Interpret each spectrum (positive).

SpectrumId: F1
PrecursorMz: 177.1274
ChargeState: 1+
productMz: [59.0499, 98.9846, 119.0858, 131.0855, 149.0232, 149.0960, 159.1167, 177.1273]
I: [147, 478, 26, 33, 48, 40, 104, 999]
The ion is C12H17O+. Eluted at 13.2 min.

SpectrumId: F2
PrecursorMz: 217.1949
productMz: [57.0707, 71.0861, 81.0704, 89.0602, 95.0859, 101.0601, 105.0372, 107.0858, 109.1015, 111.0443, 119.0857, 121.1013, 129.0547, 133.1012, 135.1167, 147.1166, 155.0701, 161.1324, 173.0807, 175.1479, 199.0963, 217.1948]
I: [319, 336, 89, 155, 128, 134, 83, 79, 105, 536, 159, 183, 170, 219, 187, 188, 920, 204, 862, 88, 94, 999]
Tentative composition C16H25+. Eluted at 13.2 min.

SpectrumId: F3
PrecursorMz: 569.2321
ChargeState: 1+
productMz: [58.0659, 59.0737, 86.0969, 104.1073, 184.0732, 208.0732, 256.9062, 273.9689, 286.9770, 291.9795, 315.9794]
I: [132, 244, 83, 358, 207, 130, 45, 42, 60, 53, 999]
By mass alone: 104.1073 C5H14NO+, 86.0969 C5H12N+. Often a marker: 104.1073 (choline); isomers are possible. Eluted at 13.3 min.

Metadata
Study organism: Bathymodiolus antarcticus|1684310
Instrument: Q Exactive
Preparation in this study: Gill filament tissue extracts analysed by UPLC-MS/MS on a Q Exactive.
Material: gill filament
Dataset: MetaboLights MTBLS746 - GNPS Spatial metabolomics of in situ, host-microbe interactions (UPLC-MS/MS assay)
